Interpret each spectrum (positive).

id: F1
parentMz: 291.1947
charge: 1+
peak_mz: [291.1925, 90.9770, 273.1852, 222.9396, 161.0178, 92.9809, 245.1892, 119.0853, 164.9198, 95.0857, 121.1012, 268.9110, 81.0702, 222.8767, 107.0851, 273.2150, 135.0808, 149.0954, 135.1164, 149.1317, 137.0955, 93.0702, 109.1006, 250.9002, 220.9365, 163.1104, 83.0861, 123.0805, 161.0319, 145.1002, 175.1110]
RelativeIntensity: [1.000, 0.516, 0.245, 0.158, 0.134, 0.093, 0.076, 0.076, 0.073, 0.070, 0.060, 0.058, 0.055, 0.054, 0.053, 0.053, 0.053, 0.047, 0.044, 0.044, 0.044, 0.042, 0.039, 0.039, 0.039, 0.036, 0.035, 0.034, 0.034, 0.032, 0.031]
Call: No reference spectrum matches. No confident formula. Precursor loses H2O to 273.1852, CH2O2 to 245.1892. Fragments with one fitting formula: 135.1164 C10H15+, 135.0808 C9H11O+, 123.0805 C8H11O+, 121.1012 C9H13+, 119.0853 C9H11+, 107.0851 C8H11+, 95.0857 C7H11+, 93.0702 C7H9+, 81.0702 C6H9+. It comes off at 0.7 min. CE 25.

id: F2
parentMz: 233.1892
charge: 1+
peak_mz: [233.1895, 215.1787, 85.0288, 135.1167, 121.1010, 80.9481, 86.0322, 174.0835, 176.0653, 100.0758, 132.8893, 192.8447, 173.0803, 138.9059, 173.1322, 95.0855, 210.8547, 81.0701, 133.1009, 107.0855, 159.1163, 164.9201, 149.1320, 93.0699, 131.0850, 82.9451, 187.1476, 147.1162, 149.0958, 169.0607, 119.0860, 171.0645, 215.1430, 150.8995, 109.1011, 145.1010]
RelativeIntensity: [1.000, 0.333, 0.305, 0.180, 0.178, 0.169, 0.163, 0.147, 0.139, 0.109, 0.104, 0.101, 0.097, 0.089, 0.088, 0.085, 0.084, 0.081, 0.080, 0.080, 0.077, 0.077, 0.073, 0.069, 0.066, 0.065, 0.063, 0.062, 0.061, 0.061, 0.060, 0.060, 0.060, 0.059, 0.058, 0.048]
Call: Composition C16H25O+; not identified further. It comes off at 0.8 min. CE 25.

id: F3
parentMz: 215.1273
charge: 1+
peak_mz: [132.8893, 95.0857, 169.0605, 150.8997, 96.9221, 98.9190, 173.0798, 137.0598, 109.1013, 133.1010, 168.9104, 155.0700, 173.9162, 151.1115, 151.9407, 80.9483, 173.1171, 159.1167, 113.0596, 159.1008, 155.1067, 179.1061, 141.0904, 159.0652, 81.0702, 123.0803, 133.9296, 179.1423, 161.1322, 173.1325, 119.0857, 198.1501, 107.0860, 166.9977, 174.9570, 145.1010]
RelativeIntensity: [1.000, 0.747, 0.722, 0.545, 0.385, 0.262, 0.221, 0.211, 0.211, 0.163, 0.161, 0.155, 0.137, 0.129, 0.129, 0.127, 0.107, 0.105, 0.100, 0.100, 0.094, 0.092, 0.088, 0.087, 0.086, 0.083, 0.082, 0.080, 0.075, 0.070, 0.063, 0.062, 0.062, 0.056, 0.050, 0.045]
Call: Tentative composition C11H19O4+. The spectrum may be mixed. It comes off at 0.8 min. CE 25.

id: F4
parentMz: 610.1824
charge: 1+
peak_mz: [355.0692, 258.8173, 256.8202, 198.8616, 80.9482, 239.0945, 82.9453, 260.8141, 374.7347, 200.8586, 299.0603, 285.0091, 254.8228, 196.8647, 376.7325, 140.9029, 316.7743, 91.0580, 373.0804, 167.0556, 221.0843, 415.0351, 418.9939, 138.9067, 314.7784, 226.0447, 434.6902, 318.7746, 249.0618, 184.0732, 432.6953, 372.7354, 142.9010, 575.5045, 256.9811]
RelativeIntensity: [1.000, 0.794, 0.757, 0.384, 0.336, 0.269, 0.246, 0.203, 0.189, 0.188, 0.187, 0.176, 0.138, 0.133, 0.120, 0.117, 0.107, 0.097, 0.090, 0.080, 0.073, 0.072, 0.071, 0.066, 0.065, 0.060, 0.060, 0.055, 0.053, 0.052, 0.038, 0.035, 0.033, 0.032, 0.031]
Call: Reads as siloxane background ion. This scan alone may not settle the call. It comes off at 0.8 min. CE 25.

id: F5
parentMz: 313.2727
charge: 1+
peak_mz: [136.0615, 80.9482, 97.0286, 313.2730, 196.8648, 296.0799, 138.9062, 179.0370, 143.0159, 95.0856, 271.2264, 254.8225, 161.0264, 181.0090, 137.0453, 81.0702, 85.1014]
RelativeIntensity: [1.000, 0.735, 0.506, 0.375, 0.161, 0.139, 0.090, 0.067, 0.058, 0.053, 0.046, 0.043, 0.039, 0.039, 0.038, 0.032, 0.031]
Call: Tentative composition C19H37O3+. This scan alone may not settle the call. Much of the strong signal is not assigned to this ion. The spectrum may be mixed. It comes off at 0.8 min. CE 25.

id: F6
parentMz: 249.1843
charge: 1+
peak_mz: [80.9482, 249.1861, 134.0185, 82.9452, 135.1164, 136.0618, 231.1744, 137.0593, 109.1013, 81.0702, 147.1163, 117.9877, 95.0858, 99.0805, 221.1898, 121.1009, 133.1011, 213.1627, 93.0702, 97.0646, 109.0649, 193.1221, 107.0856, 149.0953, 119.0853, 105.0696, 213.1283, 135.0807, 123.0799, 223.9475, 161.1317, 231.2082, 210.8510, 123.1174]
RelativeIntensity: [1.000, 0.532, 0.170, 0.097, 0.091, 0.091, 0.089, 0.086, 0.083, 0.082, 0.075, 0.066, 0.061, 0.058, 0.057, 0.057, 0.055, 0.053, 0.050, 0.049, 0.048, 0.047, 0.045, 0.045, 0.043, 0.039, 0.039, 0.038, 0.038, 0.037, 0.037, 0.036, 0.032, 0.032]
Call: Composition C16H25O2+; not identified further. It comes off at 0.8 min. CE 25.

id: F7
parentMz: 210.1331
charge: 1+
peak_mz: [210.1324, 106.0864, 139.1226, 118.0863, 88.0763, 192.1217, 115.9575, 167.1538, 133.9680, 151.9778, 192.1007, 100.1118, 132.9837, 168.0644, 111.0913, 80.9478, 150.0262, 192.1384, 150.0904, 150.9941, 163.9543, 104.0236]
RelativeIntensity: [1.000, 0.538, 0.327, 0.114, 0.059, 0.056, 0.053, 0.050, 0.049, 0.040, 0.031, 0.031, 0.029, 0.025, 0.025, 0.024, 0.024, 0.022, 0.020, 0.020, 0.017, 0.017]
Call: [M+H]+ of C8H19NO5; best candidate, uncertain: bis-tris, OCCN(CCO)C(CO)(CO)CO. Class: Organonitrogen compounds. The spectrum may be mixed. It comes off at 0.8 min. CE 25.
Candidates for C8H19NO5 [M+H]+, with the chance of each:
- bis-tris, OCCN(CCO)C(CO)(CO)CO (0.61)
- not listed (0.39)
Peak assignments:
- 210.1324 = C8H20NO5+ precursor
- 118.0863 = C5H12NO2+ (loss of C3H8O3)
- 106.0864 = C4H12NO2+ (loss of C4H8O3)
- 100.1118 = C6H14N+ (loss of C2H6O5)
- 88.0763 = C4H10NO+ (loss of C4H10O4)

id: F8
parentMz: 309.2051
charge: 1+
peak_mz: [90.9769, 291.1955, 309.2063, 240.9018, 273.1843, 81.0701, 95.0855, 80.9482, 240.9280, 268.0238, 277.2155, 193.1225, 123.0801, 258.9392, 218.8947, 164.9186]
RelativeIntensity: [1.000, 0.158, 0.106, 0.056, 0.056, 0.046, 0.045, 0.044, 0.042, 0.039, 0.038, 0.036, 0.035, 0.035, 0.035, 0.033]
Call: Tentative composition C18H29O4+. This ion alone may not settle the call. Much of the strong signal is not assigned to this ion. The spectrum may be mixed. It comes off at 0.7 min. CE 25.

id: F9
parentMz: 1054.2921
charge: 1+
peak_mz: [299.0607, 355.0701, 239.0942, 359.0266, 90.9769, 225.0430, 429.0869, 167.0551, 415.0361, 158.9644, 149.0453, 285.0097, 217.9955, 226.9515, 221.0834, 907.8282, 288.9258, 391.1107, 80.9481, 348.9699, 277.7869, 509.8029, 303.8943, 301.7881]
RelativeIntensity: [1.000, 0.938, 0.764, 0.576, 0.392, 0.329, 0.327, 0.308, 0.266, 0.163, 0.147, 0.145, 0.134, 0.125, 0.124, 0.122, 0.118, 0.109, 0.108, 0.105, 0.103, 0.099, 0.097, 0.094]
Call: Reads as siloxane background ion. It comes off at 0.7 min. CE 25.

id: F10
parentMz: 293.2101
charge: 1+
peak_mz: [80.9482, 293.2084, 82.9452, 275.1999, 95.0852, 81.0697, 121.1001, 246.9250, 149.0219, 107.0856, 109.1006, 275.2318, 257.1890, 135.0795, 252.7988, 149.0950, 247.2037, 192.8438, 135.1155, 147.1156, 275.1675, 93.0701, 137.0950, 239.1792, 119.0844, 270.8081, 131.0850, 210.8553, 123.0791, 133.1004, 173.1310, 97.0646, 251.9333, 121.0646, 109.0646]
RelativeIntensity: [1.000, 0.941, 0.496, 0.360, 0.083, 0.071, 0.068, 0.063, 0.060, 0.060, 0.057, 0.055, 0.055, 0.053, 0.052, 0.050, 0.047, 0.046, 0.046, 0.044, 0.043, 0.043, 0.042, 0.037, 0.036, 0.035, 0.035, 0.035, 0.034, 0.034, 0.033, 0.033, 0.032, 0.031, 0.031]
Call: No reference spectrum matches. No confident formula. Precursor loses H2O to 275.1999. Fragments with one fitting formula: 107.0856 C8H11+, 95.0852 C7H11+, 81.0697 C6H9+. It comes off at 0.8 min. CE 25.

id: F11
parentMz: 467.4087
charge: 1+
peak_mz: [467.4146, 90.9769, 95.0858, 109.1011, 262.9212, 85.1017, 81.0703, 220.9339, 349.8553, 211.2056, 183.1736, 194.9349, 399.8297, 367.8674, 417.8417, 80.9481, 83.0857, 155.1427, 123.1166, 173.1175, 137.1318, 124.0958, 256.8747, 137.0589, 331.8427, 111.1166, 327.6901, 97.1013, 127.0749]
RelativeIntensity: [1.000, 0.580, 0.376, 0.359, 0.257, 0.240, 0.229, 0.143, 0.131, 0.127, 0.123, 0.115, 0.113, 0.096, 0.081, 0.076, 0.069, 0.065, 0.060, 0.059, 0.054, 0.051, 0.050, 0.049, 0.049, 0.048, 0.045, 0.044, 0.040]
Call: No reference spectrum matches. No confident formula. Fragments with one fitting formula: 173.1175 C9H17O3+, 155.1427 C10H19O+, 127.0749 C7H11O2+, 123.1166 C9H15+, 111.1166 C8H15+, 109.1011 C8H13+, 97.1013 C7H13+, 95.0858 C7H11+, 83.0857 C6H11+, 81.0703 C6H9+. It comes off at 0.7 min. CE 25.

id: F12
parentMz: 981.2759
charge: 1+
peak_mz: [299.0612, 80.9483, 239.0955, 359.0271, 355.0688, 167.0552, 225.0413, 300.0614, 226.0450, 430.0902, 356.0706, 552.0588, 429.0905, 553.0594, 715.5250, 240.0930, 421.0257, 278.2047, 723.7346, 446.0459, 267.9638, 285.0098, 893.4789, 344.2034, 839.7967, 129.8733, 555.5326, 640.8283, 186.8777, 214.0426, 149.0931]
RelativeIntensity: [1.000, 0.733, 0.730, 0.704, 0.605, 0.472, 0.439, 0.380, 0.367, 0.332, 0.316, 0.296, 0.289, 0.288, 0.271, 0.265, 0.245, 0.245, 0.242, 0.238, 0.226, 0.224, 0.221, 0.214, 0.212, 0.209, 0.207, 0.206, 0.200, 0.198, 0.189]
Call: Reads as siloxane background ion. This scan alone may not settle the call. It comes off at 0.8 min. CE 25.

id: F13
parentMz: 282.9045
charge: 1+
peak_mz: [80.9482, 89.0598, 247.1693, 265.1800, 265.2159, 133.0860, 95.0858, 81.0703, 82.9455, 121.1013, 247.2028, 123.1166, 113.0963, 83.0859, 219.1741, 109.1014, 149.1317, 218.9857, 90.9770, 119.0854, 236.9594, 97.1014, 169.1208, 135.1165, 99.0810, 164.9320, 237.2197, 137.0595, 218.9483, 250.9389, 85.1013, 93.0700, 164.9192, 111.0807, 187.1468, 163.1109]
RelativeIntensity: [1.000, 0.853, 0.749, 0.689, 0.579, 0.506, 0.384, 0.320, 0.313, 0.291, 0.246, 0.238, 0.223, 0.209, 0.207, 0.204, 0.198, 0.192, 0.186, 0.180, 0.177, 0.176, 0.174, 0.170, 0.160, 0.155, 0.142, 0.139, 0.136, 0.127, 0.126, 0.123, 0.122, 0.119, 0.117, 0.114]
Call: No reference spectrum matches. No confident formula. Fragments with one fitting formula: 81.0703 C6H9+. The spectrum may be mixed. It comes off at 0.8 min. CE 25.

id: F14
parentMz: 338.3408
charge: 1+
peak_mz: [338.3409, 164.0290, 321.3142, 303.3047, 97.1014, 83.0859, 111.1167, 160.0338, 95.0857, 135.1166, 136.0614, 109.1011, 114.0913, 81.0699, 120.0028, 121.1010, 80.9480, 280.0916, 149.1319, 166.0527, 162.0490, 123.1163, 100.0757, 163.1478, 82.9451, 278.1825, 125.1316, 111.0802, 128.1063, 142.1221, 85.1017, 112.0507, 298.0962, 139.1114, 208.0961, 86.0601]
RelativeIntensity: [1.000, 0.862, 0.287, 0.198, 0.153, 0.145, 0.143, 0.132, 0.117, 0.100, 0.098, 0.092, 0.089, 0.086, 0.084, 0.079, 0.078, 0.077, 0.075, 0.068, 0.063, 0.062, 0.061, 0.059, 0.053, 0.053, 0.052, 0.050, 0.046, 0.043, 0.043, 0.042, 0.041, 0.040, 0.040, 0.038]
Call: Composition C22H44NO+; not identified further. It comes off at 0.8 min. CE 25.

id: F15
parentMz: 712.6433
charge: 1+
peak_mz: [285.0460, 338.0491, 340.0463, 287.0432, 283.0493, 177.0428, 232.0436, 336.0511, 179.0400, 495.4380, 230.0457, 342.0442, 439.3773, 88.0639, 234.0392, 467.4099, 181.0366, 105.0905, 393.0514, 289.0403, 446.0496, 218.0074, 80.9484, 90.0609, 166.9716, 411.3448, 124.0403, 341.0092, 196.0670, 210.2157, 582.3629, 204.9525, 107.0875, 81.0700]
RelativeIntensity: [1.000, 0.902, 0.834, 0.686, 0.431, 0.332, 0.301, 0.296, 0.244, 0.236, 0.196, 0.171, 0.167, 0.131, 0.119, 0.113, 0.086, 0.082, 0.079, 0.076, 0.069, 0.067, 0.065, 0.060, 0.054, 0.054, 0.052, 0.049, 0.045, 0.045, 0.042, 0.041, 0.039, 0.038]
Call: Tentative composition C43H86NO6+. Much of the strong signal is not assigned to this ion. It comes off at 0.8 min. CE 25.

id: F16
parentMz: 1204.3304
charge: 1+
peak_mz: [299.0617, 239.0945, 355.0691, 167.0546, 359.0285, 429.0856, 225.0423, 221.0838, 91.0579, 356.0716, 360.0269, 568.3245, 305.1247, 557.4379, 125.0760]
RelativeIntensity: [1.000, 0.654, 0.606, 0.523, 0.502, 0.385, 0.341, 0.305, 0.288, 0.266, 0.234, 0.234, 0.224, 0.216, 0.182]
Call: Reads as siloxane background ion. It comes off at 0.8 min. CE 25.

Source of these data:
Organism or sample type: Homo sapiens
MS platform: ABI Sciex 6600 TripleTOF
Material: Cultured cells
Strain: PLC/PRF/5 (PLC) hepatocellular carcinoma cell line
Genotype: wild type
Sample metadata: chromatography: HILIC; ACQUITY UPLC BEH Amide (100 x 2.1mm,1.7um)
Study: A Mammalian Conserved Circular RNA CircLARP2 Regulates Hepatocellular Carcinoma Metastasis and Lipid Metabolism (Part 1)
